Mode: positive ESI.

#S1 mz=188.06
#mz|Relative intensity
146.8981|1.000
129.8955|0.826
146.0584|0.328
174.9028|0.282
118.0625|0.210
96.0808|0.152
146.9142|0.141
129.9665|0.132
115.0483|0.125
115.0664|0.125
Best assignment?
Likely inorganic or metal-containing ion. This scan alone may not settle the call. Elutes at 5.1 min.

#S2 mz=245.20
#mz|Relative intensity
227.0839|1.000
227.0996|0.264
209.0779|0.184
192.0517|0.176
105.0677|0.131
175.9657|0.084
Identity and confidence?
Likely inorganic or metal-containing ion. This scan alone may not settle the call. Elutes at 5.1 min.

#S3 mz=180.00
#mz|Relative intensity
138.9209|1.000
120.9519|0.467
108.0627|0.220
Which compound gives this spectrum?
Likely inorganic or metal-containing ion. This scan alone may not settle the call. Elutes at 5.0 min.

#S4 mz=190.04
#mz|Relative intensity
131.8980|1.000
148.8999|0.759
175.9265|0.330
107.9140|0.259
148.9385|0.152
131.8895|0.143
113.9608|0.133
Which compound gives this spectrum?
Likely inorganic or metal-containing ion. This scan alone may not settle the call. Elutes at 5.1 min.

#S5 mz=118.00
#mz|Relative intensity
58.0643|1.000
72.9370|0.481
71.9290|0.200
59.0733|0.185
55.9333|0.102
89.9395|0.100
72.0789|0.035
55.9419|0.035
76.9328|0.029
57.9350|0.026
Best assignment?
Likely inorganic or metal-containing ion. Elutes at 5.1 min.

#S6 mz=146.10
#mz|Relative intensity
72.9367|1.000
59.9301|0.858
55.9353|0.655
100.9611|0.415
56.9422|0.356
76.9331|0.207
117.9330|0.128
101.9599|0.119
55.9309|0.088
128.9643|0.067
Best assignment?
Likely inorganic or metal-containing ion. This scan alone may not settle the call. Elutes at 5.1 min.

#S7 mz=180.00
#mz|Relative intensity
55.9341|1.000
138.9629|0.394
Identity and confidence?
Likely inorganic or metal-containing ion. This scan alone may not settle the call. Elutes at 5.1 min.

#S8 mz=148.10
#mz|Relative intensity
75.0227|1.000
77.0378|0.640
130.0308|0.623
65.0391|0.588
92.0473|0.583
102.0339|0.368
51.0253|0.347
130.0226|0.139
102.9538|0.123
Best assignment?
Likely inorganic or metal-containing ion. This scan alone may not settle the call. Elutes at 5.1 min.

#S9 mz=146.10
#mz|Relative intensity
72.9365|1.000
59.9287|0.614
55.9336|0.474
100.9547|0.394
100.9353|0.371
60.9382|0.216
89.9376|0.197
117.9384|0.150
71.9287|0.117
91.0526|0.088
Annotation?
Likely inorganic or metal-containing ion. Elutes at 5.1 min.

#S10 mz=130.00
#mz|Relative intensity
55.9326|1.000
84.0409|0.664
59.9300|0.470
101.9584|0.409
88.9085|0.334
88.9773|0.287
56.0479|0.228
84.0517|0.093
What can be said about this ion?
Likely inorganic or metal-containing ion. This scan alone may not settle the call. Elutes at 5.0 min.

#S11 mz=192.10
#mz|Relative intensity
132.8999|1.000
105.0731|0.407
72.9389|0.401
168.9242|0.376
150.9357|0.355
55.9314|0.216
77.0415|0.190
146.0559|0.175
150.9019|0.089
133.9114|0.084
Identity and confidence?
Likely inorganic or metal-containing ion. This scan alone may not settle the call. The spectrum may be mixed. Elutes at 5.1 min.

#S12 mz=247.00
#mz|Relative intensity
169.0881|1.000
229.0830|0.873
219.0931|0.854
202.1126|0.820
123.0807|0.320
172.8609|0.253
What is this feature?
Likely inorganic or metal-containing ion. This scan alone may not settle the call. Elutes at 5.1 min.

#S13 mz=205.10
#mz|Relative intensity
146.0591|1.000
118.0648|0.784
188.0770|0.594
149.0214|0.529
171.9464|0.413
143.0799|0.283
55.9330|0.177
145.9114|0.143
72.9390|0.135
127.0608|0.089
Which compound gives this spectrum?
Formula: undetermined. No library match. Elutes at 5.1 min.

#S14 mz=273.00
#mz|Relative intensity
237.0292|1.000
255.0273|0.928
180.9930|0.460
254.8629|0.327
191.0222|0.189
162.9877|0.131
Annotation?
Likely inorganic or metal-containing ion. This scan alone may not settle the call. Elutes at 5.1 min.

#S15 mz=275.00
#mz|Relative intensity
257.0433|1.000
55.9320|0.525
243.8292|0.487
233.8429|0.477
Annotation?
Likely inorganic or metal-containing ion. This scan alone may not settle the call. Elutes at 5.1 min.

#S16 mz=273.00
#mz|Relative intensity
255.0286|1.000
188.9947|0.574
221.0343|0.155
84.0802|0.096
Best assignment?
Likely inorganic or metal-containing ion. This scan alone may not settle the call. Elutes at 5.1 min.

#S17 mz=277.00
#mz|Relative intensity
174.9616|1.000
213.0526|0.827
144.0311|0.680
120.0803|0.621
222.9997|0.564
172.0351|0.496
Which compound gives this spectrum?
Likely inorganic or metal-containing ion. This scan alone may not settle the call. Elutes at 5.1 min.

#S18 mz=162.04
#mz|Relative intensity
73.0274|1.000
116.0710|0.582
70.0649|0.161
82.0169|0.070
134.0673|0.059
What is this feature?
Formula: undetermined. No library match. Elutes at 5.1 min.

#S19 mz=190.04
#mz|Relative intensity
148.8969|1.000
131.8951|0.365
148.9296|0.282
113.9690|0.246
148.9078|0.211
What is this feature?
Likely inorganic or metal-containing ion. This scan alone may not settle the call. Elutes at 5.1 min.

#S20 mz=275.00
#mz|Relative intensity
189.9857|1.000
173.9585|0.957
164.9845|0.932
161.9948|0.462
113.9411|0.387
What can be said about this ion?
Likely inorganic or metal-containing ion. This scan alone may not settle the call. Elutes at 5.0 min.

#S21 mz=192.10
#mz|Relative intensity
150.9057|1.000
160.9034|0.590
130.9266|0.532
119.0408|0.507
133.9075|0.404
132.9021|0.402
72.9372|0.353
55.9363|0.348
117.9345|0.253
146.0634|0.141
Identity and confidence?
Likely inorganic or metal-containing ion. This scan alone may not settle the call. Elutes at 5.1 min.

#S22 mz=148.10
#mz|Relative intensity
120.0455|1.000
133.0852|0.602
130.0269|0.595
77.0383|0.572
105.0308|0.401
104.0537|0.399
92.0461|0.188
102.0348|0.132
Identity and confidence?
Likely inorganic or metal-containing ion. This scan alone may not settle the call. Elutes at 5.1 min.

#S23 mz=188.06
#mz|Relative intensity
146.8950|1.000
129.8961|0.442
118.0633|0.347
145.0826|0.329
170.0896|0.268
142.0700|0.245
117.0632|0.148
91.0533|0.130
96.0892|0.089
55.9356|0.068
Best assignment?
Likely inorganic or metal-containing ion. This scan alone may not settle the call. Elutes at 5.1 min.

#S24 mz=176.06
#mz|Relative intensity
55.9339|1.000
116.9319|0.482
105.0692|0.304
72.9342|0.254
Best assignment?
Likely inorganic or metal-containing ion. This scan alone may not settle the call. Elutes at 5.1 min.

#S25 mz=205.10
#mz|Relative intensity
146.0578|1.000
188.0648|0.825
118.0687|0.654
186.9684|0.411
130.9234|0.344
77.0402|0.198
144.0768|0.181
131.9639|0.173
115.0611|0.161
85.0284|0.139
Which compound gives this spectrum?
Fragments with one fitting formula: 85.0284 C4H5O2+. Formula: undetermined. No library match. Elutes at 5.1 min.

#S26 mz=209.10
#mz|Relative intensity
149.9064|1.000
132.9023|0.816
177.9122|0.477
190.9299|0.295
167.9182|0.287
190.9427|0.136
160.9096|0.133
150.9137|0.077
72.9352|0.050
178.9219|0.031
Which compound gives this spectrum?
Likely inorganic or metal-containing ion. Elutes at 5.0 min.

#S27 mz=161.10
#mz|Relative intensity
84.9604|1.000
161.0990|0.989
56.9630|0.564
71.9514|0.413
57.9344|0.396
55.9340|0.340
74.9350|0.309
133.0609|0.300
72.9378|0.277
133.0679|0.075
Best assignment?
Likely inorganic or metal-containing ion. This scan alone may not settle the call. Elutes at 5.1 min.

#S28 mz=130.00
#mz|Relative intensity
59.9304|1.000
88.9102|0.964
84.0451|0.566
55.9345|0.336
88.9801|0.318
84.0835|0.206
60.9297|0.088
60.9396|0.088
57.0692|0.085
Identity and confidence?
Likely inorganic or metal-containing ion. Elutes at 5.1 min.

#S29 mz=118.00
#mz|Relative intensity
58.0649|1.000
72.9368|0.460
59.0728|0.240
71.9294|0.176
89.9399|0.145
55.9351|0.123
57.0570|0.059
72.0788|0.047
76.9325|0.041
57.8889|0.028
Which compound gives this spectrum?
Likely inorganic or metal-containing ion. Elutes at 5.1 min.

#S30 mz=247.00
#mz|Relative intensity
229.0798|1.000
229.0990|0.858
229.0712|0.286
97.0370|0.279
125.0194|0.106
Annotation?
Likely inorganic or metal-containing ion. This scan alone may not settle the call. Elutes at 5.0 min.

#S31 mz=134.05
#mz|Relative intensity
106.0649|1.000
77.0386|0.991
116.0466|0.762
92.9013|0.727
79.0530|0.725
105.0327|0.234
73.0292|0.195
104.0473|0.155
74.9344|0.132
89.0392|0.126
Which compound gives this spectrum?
Likely inorganic or metal-containing ion. This scan alone may not settle the call. Elutes at 5.1 min.

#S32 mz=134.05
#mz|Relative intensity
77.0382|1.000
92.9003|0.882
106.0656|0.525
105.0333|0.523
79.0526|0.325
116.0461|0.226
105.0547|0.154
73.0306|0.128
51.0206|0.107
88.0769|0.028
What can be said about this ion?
Likely inorganic or metal-containing ion. This scan alone may not settle the call. Elutes at 5.1 min.

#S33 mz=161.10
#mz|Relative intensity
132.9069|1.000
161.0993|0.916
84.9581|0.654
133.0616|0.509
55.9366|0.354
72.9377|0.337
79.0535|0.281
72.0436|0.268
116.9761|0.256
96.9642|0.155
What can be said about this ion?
Likely inorganic or metal-containing ion. This scan alone may not settle the call. Elutes at 5.1 min.

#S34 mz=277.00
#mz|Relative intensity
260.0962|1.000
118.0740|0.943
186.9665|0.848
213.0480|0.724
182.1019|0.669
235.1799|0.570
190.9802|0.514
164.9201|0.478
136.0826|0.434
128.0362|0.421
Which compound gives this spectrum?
Likely inorganic or metal-containing ion. This scan alone may not settle the call. The spectrum may be mixed. Elutes at 5.0 min.

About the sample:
Organism or sample type: Mus musculus
Acquired on: ABI Sciex 5600 TripleTOF
Study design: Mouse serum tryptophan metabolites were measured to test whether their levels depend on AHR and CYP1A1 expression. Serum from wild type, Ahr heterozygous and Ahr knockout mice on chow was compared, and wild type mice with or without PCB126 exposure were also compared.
Sample metadata: treatment: none (chow diet); genotype: Ahr knockout (Ahr-/-); material: serum; chromatography: Reversed phase; ACQUITY UPLC BEH C18 (100 x 2.1mm,1.7um)
Project: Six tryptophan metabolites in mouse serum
